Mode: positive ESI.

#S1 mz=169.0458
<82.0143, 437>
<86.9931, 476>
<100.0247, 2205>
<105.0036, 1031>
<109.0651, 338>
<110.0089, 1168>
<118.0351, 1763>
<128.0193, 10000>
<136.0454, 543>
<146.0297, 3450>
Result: Reads as magnesium adduct ion (MgC5H9N2O3+). Retention 32 s.

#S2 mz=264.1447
<84.0450, 1260> = C4H6NO+ loss of C7H16O5
<88.0762, 1522> = C4H10NO+ loss of C7H12O5
<126.0552, 2132> = C6H8NO2+ loss of C5H14O4
<130.0864, 2221> = C6H12NO2+ loss of C5H10O4
<196.0969, 3215> = C10H14NO3+ loss of CH8O3
<214.1074, 3767> = C10H16NO4+ loss of CH6O2
<218.1176, 1839>
<232.1178, 10000> = C10H18NO5+ loss of CH4O
<246.1117, 2652>
<246.1510, 1618>
Result: Ion formula probably C11H22NO6+. A better scan would help confirm this. Retention 37 s.

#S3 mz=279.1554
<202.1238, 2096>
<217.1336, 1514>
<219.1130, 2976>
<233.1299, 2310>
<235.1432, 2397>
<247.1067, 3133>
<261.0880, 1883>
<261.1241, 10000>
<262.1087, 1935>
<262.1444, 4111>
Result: Unassigned. Retention 38 s.

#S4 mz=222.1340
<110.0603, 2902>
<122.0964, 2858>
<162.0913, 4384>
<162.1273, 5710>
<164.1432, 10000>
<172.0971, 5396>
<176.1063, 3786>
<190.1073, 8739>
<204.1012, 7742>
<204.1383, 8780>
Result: Precursor loses CH4O to 190.1073. Retention 38 s.

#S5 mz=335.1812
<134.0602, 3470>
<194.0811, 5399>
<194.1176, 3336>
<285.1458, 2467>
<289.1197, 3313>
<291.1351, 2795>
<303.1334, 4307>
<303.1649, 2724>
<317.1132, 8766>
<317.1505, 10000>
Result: Ion formula probably C14H27N2O7+. Another ion of the same compound would help confirm this. Retention 39 s.

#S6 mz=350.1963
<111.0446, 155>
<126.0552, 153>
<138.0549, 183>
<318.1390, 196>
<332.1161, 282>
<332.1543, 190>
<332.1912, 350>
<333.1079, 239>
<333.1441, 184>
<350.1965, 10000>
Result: Ion formula probably C19H28NO5+. A better scan would help confirm this. Retention 43 s.

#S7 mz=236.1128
<84.0449, 2037> = C4H6NO+ loss of C5H12O5
<96.0448, 975> = C5H6NO+ loss of C4H12O5
<97.0288, 626> = C5H5O2+ loss of C4H13NO4
<98.0604, 1046> = C5H8NO+ loss of C4H10O5
<126.0551, 6201> = C6H8NO2+ loss of C3H10O4
<138.0549, 10000> = C7H8NO2+ loss of C2H10O4
<144.0655, 3765> = C6H10NO3+ loss of C3H8O3
<168.0654, 2131> = C8H10NO3+ loss of CH8O3
<186.0760, 2656> = C8H12NO4+ loss of CH6O2
<204.0866, 2426> = C8H14NO5+ loss of CH4O
Result: [M+H]+ of C9H17NO6; probably Methyl 2-acetamido-2-deoxy-glucopyranoside, COC1OC(CO)C(O)C(O)C1NC(C)=O or a near isomer. Class: Organooxygen compounds. Retention 51 s.

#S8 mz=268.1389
<111.0447, 2996> = C6H7O2+ loss of C4H15NO5
<127.0393, 4368> = C6H7O3+ loss of C4H15NO4
<137.0597, 4077> = C8H9O2+ loss of C2H13NO5
<165.0547, 3779> = C9H9O3+ loss of CH13NO4
<169.0499, 2619> = C8H9O4+ loss of C2H13NO3
<183.0289, 7277>
<183.0652, 10000> = C9H11O4+ loss of CH11NO3
<197.0440, 3466>
<201.0760, 4749> = C9H13O5+ loss of CH9NO2
<219.0869, 2696> = C9H15O6+ loss of CH7NO
Result: Ion formula probably C10H22NO7+. Another ion of the same compound would help confirm this. Retention 54 s.

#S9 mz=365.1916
<98.0606, 2753> = C5H8NO+
<110.0604, 2647> = C6H8NO+
<139.0863, 2476> = C7H11N2O+
<206.0811, 2320>
<224.0918, 2683>
<298.1283, 2223> = C14H20NO6+ loss of CH9NO2
<315.1559, 3387> = C14H23N2O6+ loss of CH6O2
<316.1387, 5530> = C14H22NO7+ loss of CH7NO
<333.1661, 10000> = C14H25N2O7+ loss of CH4O
<347.1248, 2415>
Result: Ion formula probably C15H29N2O8+. Retention 64 s.

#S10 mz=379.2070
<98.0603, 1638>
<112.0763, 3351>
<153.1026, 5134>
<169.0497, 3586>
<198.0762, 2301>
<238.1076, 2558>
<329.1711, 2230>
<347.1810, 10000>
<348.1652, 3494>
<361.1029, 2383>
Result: Precursor loses CH5N to 348.1652, CH4O to 347.1810. Fragments with one fitting formula: 153.1026 C8H13N2O+, 112.0763 C6H10NO+, 98.0603 C5H8NO+. Retention 72 s.

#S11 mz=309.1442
<84.0449, 637> = C4H6NO+
<124.1125, 1124> = C8H14N+ loss of C7H7NO5
<126.0553, 3762> = C6H8NO2+ loss of C9H13NO3
<140.0707, 773> = C7H10NO2+ loss of C8H11NO3
<232.0805, 1455>
<232.1182, 746> = C10H18NO5+ loss of C5H3N
<277.1180, 658> = C14H17N2O4+ loss of CH4O
<291.0974, 1833>
<291.1338, 2673> = C15H19N2O4+ loss of H2O
<309.1459, 10000> = precursor
Result: Ion formula probably C15H21N2O5+. Retention 78 s.

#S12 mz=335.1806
<134.0599, 10000> = C8H8NO+
<140.0711, 4573> = C7H10NO2+ loss of C7H17NO5
<149.0603, 3019> = C9H9O2+ loss of C5H18N2O5
<194.0813, 7606>
<208.0978, 3557> = C11H14NO3+ loss of C3H13NO4
<235.1091, 3053> = C12H15N2O3+ loss of C2H12O4
<267.1335, 7102> = C13H19N2O4+ loss of CH8O3
<285.1443, 4616> = C13H21N2O5+ loss of CH6O2
<303.1563, 7717> = C13H23N2O6+ loss of CH4O
<317.1135, 6268>
Result: Ion formula probably C14H27N2O7+. Another ion of the same compound would help confirm this. Retention 84 s.

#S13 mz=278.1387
<83.0497, 990> = C5H7O+ loss of C10H13NO3
<85.0290, 914> = C4H5O2+ loss of C11H15NO2
<111.0444, 1443> = C6H7O2+ loss of C9H13NO2
<118.0866, 1343> = C5H12NO2+ loss of C10H8O2
<128.0707, 949> = C6H10NO2+ loss of C9H10O2
<129.0548, 809> = C6H9O3+ loss of C9H11NO
<228.1228, 693> = C11H18NO4+ loss of C4H2
<246.1339, 1658>
<260.1280, 794> = C15H18NO3+ loss of H2O
<278.1397, 10000> = precursor
Result: Composition C15H20NO4+; not identified further. Retention 89 s.

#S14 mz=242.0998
<140.0699, 252> = C7H10NO2+ loss of C2H7NaO3
<141.0654, 506>
<182.0807, 382> = C9H12NO3+ loss of H5NaO2
<182.1169, 286>
<183.0766, 280>
<196.1326, 292>
<197.0917, 231>
<224.1270, 236>
<224.1632, 275>
<242.0989, 10000> = precursor
Result: Ion formula probably C9H17NNaO5+. A better scan would help confirm this. Retention 91 s.

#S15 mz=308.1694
<84.0450, 1761> = C4H6NO+
<110.0605, 1826> = C6H8NO+ loss of C7H18O6
<128.0705, 1743> = C6H10NO2+ loss of C7H16O5
<170.0818, 2422>
<258.1336, 2805> = C12H20NO5+ loss of CH6O2
<263.1396, 1639>
<276.1442, 10000> = C12H22NO6+ loss of CH4O
<290.1075, 2214>
<290.1442, 2032>
<291.1342, 5317>
Result: Ion formula probably C13H26NO7+. A better scan would help confirm this. Retention 99 s.

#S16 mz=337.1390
<273.1213, 637> = C12H19NO6+•
<277.1174, 667>
<291.1333, 642> = C15H19N2O4+ loss of CH2O2
<301.1159, 640>
<305.1141, 571> = C15H17N2O5+ loss of CH4O
<319.0908, 1019>
<319.1284, 2656> = C16H19N2O5+ loss of H2O
<319.1656, 870>
<320.1202, 834>
<337.1399, 10000> = precursor
Result: Ion formula probably C16H21N2O6+. Retention 102 s.

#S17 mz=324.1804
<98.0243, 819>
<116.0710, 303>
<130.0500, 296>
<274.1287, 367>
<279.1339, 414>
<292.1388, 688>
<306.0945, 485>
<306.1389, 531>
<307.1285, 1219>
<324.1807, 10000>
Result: Ion formula probably C17H26NO5+. A better scan would help confirm this. Retention 115 s.

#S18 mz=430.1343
<303.0863, 3660> = C16H15O6+ loss of C2H9NO5
<321.0972, 4041> = C16H17O7+ loss of C2H7NO4
<331.0809, 4868> = C17H15O7+ loss of CH9NO4
<349.0916, 7627> = C17H17O8+ loss of CH7NO3
<367.1022, 5640> = C17H19O9+ loss of CH5NO2
<377.0834, 7549>
<377.1281, 4575>
<395.0929, 10000>
<395.1359, 3879>
<413.1019, 5254>
Result: Ion C18H24NO11+, likely [M+NH4]+ of C18H20O11; structure open. Retention 122 s.

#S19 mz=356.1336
<113.0234, 4565> = C5H5O3+
<127.0391, 5640> = C6H7O3+
<145.0494, 5225> = C6H9O4+
<155.0341, 4080> = C7H7O4+
<169.0496, 8540> = C8H9O4+ loss of C8H13NO4
<239.0546, 7612> = C11H11O6+ loss of C5H11NO2
<321.1008, 6528>
<338.1253, 5713> = C16H20NO7+ loss of H2O
<339.1118, 10000>
<356.1354, 5718> = precursor
Result: Composition C16H22NO8+; not identified further. Retention 127 s.

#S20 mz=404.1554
<194.0815, 6696> = C10H12NO3+
<305.1021, 9008> = C16H17O6+ loss of CH9NO4
<323.0765, 5733> = C15H15O8+ loss of C2H11NO2
<323.1128, 7183> = C16H19O7+ loss of CH7NO3
<333.0970, 5502> = C17H17O7+ loss of H9NO3
<351.0702, 5736>
<351.1081, 10000> = C17H19O8+ loss of 2 H2O + NH3
<369.0762, 6083>
<369.1201, 9305> = C17H21O9+ loss of H2O + NH3
<404.1565, 7732> = precursor
Result: Ion formula probably C17H26NO10+. Another ion of the same compound would help confirm this. Retention 129 s.

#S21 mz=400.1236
<155.0340, 8652> = C7H7O4+
<169.0496, 7095> = C8H9O4+
<319.0817, 4492> = C16H15O7+ loss of CH7NO3
<319.1174, 4685>
<347.0753, 4473> = C17H15O8+ loss of 2 H2O + NH3
<347.1133, 6499>
<365.0868, 7847> = C17H17O9+ loss of H2O + NH3
<365.1247, 10000>
<383.0977, 4590> = C17H19O10+ loss of NH3
<383.1403, 5752>
Result: Ion formula probably C17H22NO10+. Retention 138 s.

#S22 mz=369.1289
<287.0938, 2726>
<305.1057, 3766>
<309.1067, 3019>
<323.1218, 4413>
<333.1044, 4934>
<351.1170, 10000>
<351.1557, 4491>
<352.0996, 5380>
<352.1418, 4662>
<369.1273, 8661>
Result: Composition C16H21N2O8+; not identified further. A better scan would help confirm this. Retention 140 s.

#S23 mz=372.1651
<273.1122, 5635> = C16H17O4+ loss of CH9NO4
<291.0868, 6606> = C15H15O6+ loss of C2H11NO2
<291.1231, 6377> = C16H19O5+ loss of CH7NO3
<309.0974, 6514> = C15H17O7+ loss of C2H9NO
<319.0816, 4478>
<319.1179, 7300> = C17H19O6+ loss of 2 H2O + NH3
<337.0922, 10000>
<337.1288, 9927> = C17H21O7+ loss of H2O + NH3
<355.1027, 7788>
<355.1400, 5791> = C17H23O8+ loss of NH3
Result: Ion C17H26NO8+, likely [M+NH4]+ of C17H22O8; structure open. Retention 168 s.

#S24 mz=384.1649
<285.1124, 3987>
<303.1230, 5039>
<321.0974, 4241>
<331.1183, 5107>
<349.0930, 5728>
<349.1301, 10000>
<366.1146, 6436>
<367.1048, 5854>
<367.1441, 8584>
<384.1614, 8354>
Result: Not annotated. Retention 172 s.

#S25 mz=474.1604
<301.1079, 4062> = C17H17O5+ loss of C3H11NO7
<347.1131, 4805> = C18H19O7+ loss of C2H9NO5
<361.0916, 3979> = C18H17O8+ loss of C2H11NO4
<375.1042, 5757>
<393.1161, 8623>
<403.1469, 3652> = C17H25NO10+•
<411.1293, 4014> = C19H23O10+ loss of CH5NO2
<421.1053, 9419>
<439.1180, 10000>
<474.1653, 3958> = precursor
Result: Composition C20H28NO12+; not identified further. Retention 190 s.

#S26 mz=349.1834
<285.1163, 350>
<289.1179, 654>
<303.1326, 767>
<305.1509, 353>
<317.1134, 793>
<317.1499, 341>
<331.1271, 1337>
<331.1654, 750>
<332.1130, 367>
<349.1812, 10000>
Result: Not annotated. Retention 199 s.

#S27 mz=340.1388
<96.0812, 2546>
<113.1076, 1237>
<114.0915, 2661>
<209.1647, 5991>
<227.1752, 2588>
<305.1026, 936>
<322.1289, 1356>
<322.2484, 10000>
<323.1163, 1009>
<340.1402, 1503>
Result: Composition C16H22NO7+; not identified further. A better scan would help confirm this. Retention 218 s.

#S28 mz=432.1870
<87.0446, 578> = C4H7O2+
<89.0602, 10000> = C4H9O2+
<133.0860, 6694> = C6H13O3+
<177.1122, 1604> = C8H17O4+
<333.1333, 361>
<351.1064, 379>
<379.1380, 496> = C19H23O8+ loss of 2 H2O + NH3
<397.1111, 476>
<397.1495, 382>
<415.2535, 1495>
Result: Ion formula probably C19H30NO10+. Retention 230 s.

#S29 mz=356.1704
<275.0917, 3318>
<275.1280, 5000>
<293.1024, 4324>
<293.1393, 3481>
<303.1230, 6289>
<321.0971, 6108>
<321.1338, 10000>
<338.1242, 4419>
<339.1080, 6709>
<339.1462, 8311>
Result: Precursor loses H2O + NH3 to 321.1338. Retention 233 s.

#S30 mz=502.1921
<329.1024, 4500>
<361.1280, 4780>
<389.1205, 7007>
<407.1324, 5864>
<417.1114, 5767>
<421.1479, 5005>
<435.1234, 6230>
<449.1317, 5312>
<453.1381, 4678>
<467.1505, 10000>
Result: Ion C22H32NO12+, likely [M+NH4]+ of C22H28O12; structure open. Retention 298 s.

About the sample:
Source given for the study: environmental samples
Instrument: Q Exactive
Sample: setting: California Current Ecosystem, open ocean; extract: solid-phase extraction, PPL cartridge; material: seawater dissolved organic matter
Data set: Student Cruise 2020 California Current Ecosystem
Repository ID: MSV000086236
